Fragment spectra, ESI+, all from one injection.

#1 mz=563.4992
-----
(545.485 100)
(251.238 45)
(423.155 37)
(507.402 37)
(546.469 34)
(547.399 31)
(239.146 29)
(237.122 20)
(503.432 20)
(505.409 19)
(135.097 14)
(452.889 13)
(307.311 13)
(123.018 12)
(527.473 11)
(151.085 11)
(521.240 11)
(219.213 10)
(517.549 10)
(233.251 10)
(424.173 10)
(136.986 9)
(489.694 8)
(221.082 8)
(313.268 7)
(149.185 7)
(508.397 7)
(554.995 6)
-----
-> Ion formula probably C36H67O4+. It comes off at 2819 s.

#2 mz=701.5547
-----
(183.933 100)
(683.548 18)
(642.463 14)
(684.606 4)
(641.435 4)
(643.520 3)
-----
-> Ion formula probably C39H78N2O6P+. This scan alone may not settle the call. Some main peaks are unassigned, so the spectrum may be mixed. It comes off at 2868 s.

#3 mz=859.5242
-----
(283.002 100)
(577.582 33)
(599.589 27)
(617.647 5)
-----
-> Ion formula probably C43H81NaO13P+. This scan alone may not settle the call. It comes off at 2928 s.

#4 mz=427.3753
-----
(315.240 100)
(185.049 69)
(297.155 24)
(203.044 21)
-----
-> Composition C26H51O4+; not identified further. This scan alone may not settle the call. Some main peaks are unassigned, so the spectrum may be mixed. It comes off at 2881 s.

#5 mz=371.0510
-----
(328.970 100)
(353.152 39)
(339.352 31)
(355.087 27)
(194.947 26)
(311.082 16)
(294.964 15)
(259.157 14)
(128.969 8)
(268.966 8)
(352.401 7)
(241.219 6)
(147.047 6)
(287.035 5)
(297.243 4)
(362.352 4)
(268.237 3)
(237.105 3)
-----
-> Reads as metal adduct ion. This scan alone may not settle the call. (p = 0.70). It comes off at 2785 s.

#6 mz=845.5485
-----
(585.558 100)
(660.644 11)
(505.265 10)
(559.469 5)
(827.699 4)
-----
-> A weak lead: PI 36:2, C45H83O13P, [M+H-H2O]+. (p = 0.55). It comes off at 2902 s.

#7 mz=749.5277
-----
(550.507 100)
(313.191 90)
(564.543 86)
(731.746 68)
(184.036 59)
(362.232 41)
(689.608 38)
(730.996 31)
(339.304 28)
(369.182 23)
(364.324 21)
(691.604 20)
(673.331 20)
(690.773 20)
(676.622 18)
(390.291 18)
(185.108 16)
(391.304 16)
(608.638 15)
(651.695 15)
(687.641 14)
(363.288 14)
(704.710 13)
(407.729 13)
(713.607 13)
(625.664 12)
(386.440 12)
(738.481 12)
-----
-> Ion formula probably C40H78O10P+. It comes off at 2857 s.

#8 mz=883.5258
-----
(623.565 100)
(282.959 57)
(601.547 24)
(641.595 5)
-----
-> Ion C45H81NaO13P+, likely [M+Na]+ of C45H81O13P; structure open. This scan alone may not settle the call. (p = 0.71). It comes off at 2852 s.

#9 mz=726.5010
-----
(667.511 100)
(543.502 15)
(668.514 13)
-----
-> Ion formula probably C38H74NNaO8P+. This scan alone may not settle the call. It comes off at 2817 s.

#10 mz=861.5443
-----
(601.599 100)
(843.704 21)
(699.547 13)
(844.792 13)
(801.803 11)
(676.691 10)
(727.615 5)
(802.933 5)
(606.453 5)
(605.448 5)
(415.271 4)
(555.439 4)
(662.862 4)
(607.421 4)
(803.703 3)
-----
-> Ion formula probably C45H82O13P+. Another ion of the same compound would help confirm this. Some main peaks are unassigned, so the spectrum may be mixed. It comes off at 2850 s.

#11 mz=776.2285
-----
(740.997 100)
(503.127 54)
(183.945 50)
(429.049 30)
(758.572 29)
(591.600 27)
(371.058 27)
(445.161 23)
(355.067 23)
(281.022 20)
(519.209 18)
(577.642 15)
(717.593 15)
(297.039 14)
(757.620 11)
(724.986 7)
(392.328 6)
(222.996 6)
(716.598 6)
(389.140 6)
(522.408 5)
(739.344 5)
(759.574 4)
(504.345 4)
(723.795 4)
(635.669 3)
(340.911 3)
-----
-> Reads as siloxane background ion. This scan alone may not settle the call. (p = 0.93). It comes off at 2776 s.

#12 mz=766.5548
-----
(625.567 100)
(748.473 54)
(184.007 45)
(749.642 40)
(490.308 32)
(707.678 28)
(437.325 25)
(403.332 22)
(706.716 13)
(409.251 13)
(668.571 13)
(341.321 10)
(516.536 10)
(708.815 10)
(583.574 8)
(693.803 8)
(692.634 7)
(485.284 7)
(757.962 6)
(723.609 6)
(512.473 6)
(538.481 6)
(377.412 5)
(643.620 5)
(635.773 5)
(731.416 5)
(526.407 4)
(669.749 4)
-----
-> Ion formula probably C40H81NO10P+. It comes off at 2840 s.

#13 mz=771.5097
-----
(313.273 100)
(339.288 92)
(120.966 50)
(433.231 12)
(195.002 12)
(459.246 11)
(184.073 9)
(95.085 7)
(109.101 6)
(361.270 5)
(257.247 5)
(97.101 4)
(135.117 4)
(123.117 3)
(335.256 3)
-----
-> Ion formula probably C40H77NaO10P+. It comes off at 2850 s.

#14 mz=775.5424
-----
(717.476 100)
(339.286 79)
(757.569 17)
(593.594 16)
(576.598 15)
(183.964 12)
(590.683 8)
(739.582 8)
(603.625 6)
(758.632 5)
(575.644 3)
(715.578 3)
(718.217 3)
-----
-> Ion formula probably C42H80O10P+. Some main peaks are unassigned, so the spectrum may be mixed. It comes off at 2893 s.

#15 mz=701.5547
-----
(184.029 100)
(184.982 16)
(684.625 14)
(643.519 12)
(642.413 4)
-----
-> Ion C39H78N2O6P+, likely [M+H]+ of C39H77N2O6P; structure open. Class: Sphingolipids. This scan alone may not settle the call. (p = 0.80). It comes off at 2759 s.

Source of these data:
Source: Homo sapiens
Instrument: LTQ Orbitrap Velos
Sample metadata: treatment: MERS-CoV delta35 mutant infection; time: 0 hours; material: Calu-3 2B4 cells; method: lipidomics, positive mode
Title: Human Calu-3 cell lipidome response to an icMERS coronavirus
